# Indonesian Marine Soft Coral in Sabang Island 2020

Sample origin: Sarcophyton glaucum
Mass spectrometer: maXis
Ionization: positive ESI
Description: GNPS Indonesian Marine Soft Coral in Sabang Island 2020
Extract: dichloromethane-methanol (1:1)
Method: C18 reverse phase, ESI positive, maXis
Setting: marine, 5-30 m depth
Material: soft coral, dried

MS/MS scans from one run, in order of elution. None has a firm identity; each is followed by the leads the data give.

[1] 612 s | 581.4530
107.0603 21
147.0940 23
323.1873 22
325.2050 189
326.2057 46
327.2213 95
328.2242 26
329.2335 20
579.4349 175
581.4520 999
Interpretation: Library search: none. No formula scored well. Low-mass fragments fit 107.0603 C6H7N2+.

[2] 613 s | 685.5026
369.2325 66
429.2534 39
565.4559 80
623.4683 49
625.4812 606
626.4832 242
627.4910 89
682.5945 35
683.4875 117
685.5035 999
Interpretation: C40H70NaO7+; most likely C40H70O7 as [M+Na]+. No structure assigned.
Peak assignments: 625.4812: C38H66NaO5+ (loss of C2H4O2) | 685.5035: precursor

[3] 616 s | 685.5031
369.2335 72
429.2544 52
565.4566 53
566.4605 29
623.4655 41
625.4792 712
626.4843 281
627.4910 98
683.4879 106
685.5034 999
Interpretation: C40H70NaO7+; most likely C40H70O7 as [M+Na]+. No structure assigned.
Peak assignments: 625.4792: C38H66NaO5+ (loss of C2H4O2) | 685.5034: precursor

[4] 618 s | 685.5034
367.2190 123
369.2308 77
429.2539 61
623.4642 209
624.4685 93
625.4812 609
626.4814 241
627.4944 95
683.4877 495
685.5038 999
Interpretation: C40H70NaO7+; most likely C40H70O7 as [M+Na]+. No structure assigned.

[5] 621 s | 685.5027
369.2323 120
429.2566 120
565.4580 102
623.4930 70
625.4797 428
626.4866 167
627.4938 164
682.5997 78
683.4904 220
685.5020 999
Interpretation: C40H70NaO7+; most likely C40H70O7 as [M+Na]+. No structure assigned.
Peak assignments: 565.4580: C36H62NaO3+ | 625.4797: C38H66NaO5+ (loss of C2H4O2) | 626.4866: C38H67NaO5+• | 627.4938: C38H68NaO5+ (loss of C2H2O2) | 685.5020: precursor

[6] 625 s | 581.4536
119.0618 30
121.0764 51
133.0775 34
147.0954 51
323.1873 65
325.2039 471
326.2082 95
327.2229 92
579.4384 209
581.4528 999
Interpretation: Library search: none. No formula scored well.

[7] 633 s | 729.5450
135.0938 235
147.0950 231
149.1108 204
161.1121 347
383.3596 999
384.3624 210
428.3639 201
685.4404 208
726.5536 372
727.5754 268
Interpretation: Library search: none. No formula scored well.

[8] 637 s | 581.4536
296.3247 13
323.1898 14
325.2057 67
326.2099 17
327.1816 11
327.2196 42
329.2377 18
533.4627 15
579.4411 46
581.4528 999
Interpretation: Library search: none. No formula scored well.

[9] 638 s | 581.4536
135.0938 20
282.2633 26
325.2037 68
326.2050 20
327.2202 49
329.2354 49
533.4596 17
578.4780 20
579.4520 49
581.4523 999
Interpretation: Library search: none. No formula scored well.

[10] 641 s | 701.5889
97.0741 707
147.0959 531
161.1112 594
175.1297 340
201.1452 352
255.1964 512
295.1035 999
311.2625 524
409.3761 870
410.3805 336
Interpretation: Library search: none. No formula scored well.

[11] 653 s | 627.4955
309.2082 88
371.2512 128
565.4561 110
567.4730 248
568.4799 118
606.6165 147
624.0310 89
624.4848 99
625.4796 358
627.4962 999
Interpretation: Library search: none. No formula scored well. Precursor loses C2H4O2 to 567.4730.

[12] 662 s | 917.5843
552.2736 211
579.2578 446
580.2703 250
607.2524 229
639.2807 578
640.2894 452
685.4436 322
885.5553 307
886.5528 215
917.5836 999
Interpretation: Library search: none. No formula scored well. Precursor loses CH4O to 885.5553.

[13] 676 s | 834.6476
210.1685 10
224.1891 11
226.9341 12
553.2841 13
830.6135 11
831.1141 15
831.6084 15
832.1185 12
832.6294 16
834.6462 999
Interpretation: Best ion formula, uncertain: C47H89NNaO9+. This ion alone may not settle the call.

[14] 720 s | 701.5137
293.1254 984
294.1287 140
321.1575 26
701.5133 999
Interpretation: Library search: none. Candidate ion formulas, none certain: C38H73N2O7S+ 0.19.

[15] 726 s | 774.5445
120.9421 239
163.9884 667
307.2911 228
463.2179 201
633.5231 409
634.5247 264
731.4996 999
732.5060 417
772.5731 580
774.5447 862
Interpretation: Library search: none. No formula scored well. Precursor loses C2H8NO4P to 633.5231.

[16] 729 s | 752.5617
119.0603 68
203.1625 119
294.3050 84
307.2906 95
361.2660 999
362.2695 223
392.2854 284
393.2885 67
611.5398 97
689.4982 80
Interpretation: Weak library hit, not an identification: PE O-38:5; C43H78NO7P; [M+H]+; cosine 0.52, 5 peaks. No formula scored well. Low-mass fragments fit 119.0603 C7H7N2+.

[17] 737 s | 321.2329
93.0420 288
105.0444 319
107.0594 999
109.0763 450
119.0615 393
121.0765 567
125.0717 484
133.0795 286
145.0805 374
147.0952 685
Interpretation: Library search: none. No formula scored well. Low-mass fragments fit 109.0763 C6H9N2+, 105.0444 C6H5N2+.

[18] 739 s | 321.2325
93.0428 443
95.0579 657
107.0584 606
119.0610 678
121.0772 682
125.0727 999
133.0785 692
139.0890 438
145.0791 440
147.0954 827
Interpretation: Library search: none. No formula scored well.

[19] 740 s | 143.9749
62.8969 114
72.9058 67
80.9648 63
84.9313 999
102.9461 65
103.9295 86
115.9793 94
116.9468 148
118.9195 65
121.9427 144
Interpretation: Likely inorganic or metal-containing ion.

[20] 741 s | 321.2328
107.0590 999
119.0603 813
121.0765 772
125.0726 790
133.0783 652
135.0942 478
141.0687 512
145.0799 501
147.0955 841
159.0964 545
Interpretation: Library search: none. No formula scored well. Low-mass fragments fit 119.0603 C7H7N2+.

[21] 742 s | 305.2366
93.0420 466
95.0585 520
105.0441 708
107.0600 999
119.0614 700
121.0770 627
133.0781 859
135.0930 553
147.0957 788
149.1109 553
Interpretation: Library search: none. No formula scored well.

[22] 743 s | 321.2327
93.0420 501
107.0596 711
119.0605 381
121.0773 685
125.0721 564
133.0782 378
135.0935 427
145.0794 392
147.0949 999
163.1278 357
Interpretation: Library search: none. No formula scored well. Low-mass fragments fit 119.0605 C7H7N2+.

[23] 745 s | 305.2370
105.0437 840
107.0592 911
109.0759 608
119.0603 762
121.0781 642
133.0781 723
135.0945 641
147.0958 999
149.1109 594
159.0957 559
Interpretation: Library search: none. No formula scored well.

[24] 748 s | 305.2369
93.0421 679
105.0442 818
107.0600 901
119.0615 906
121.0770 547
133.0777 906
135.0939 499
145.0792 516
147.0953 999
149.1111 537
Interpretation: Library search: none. No formula scored well. Low-mass fragments fit 105.0442 C6H5N2+.

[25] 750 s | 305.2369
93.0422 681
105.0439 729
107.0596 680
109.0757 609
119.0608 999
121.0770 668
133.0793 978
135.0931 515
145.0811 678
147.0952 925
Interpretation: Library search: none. No formula scored well.

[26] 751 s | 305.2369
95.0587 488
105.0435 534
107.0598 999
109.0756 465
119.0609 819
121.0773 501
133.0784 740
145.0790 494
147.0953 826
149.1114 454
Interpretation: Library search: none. No formula scored well.
